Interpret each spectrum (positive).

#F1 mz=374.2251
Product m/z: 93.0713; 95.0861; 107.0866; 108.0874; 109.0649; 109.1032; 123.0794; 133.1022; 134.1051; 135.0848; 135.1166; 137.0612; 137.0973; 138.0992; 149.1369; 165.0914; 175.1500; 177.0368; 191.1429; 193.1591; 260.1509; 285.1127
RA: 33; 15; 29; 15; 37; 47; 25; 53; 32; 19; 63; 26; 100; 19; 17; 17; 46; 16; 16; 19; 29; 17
Small ions: 135.1166 C10H15+, 133.1022 C10H13+, 107.0866 C8H11+, 95.0861 C7H11+. It comes off at 178 s.

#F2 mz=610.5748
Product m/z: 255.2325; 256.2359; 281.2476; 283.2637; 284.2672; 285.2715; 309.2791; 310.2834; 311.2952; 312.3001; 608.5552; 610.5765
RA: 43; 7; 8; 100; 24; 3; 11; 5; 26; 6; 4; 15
label: C16H31O2+; -; C18H33O2+; C18H35O2+; -; -; C20H37O2+; -; C20H39O2+; -; -; C38H76NO4+ (precursor)
Tentative composition C38H76NO4+. It comes off at 505 s.
Chance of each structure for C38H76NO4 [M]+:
- bis(2-hexadecanoyloxyethyl)-dimethylazanium, CCCCCCCCCCCCCCCC(=O)OCC[N+](C)(C)CCOC(=O)CCCCCCCCCCCCCCC (0.19)
- none of these (0.81)

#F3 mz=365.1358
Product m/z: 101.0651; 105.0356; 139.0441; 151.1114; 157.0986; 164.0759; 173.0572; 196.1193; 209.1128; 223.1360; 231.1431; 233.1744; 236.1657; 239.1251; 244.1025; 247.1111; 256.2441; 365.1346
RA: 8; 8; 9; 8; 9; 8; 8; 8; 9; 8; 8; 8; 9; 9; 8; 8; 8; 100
The ion is C20H22NaO5+. Another ion of the same compound would help confirm this. It comes off at 361 s.

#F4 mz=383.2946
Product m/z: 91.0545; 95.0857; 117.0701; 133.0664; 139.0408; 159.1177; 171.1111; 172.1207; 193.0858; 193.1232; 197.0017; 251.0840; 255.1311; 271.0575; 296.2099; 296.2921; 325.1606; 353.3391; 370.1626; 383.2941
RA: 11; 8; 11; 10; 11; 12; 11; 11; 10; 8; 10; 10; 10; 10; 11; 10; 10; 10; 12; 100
Tentative composition C26H39O2+. It comes off at 353 s.

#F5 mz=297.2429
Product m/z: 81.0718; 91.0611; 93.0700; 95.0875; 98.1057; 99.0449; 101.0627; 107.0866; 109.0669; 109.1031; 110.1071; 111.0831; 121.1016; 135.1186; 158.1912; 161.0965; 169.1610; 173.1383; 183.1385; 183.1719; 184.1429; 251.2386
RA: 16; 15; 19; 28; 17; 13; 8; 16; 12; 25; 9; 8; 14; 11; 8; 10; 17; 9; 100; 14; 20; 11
The ion is C18H33O3+. It comes off at 380 s.

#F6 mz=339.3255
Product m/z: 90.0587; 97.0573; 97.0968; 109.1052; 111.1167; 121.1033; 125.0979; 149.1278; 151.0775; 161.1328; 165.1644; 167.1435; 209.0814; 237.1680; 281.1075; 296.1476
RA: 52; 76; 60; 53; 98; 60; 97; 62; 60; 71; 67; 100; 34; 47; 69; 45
Tentatively the lipid FA 22:1 (C22H42O2, [M+H]+). Much of the strong signal is not assigned to this ion. It comes off at 450 s.

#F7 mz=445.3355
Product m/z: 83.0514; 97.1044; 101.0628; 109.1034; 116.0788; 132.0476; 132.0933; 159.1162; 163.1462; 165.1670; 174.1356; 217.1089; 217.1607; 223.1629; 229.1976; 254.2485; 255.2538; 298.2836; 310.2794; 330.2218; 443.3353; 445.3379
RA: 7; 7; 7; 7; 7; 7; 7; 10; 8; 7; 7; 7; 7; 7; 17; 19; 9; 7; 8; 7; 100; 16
Small ions: 159.1162 C12H15+. It comes off at 414 s.

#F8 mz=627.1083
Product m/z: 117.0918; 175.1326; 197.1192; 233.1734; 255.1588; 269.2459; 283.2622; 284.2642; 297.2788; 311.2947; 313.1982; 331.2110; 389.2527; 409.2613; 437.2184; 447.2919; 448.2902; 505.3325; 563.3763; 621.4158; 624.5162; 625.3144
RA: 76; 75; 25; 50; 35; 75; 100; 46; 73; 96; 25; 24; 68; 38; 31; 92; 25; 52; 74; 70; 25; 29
Small ions: 117.0918 C6H13O2+. It comes off at 552 s.

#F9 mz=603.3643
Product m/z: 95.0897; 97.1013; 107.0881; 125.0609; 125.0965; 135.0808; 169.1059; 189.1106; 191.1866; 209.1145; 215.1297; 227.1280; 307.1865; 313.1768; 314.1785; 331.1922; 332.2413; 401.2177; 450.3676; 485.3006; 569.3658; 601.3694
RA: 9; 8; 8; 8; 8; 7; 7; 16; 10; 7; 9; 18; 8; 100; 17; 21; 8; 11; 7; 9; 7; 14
label: -; C7H13+; -; -; C8H13O+; C9H11O+; -; -; -; C10H18NaO3+; -; C12H19O4+; C16H28NaO4+; C18H26NaO3+; -; C20H27O4+; -; -; -; C31H42NaO3+; -; -
The ion is C36H52NaO6+. A better scan would help confirm this. It comes off at 430 s.

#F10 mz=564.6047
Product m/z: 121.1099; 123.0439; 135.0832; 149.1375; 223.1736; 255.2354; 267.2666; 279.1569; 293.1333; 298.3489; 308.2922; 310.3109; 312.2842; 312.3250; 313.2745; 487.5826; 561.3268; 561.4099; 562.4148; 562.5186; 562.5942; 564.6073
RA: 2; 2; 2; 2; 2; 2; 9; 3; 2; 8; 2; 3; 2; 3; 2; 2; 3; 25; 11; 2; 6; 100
Tentative composition C38H78NO+. A better scan would help confirm this. It comes off at 533 s.

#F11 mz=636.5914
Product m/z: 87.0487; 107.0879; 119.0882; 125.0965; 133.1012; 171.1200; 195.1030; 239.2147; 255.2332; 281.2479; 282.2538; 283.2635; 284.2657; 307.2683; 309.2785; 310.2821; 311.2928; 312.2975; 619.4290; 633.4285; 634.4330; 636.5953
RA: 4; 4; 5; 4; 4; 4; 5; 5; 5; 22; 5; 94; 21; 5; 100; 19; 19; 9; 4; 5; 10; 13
label: -; -; -; C8H13O+; C10H13+; -; -; -; C16H31O2+; C18H33O2+; -; C18H35O2+; -; -; C20H37O2+; -; C20H39O2+; -; -; -; -; C40H78NO4+ (precursor)
Ion C40H78NO4+, likely [M]+ of C40H78NO4; structure open. Likely class: Fatty Acyls. It comes off at 488 s.
Chance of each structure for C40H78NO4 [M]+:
- CCCCCCCCC=CCCCCCCCC(=O)OCC[N+](C)(C)CCOC(=O)CCCCCCCCCCCCCCC (in silico) (0.21)
- none of these (0.79)

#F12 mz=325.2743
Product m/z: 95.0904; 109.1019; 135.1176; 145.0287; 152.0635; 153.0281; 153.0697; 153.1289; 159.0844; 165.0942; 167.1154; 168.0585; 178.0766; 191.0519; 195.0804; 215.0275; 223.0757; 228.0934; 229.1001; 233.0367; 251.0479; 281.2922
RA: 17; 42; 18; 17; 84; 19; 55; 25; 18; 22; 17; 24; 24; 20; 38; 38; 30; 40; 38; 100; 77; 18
Tentative composition C20H37O3+. This spectrum alone may not be enough to confirm it. It comes off at 347 s.

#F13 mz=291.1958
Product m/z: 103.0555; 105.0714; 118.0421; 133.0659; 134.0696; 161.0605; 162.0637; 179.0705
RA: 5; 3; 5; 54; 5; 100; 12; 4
label: -; -; -; -; -; C10H9O2+; -; -
Tentative composition C18H27O3+. This spectrum alone may not be enough to confirm it. It comes off at 429 s.

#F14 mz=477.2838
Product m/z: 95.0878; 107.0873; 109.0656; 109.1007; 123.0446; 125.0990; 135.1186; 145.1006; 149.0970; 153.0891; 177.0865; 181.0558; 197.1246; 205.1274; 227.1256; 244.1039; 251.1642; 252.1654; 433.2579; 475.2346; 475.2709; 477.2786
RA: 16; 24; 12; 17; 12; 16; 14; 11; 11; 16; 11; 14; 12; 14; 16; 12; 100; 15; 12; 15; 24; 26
Tentative composition C27H41O7+. It comes off at 234 s.

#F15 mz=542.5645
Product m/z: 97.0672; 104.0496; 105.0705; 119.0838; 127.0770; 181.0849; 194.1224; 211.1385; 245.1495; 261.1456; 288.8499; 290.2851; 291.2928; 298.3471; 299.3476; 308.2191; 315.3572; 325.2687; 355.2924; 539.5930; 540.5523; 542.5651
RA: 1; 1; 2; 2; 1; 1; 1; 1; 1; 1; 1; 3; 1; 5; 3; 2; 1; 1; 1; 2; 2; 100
Tentative composition C38H72N+. A better scan would help confirm this. It comes off at 513 s.

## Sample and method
Source: Homo sapiens
Mass spectrometer: maXis
Clinical group: transplant recipients, chronic illness
Time: lab visit
Extract: methanol 100%
Side: Right
Treatment: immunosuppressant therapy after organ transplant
Material: hand skin swab
Method: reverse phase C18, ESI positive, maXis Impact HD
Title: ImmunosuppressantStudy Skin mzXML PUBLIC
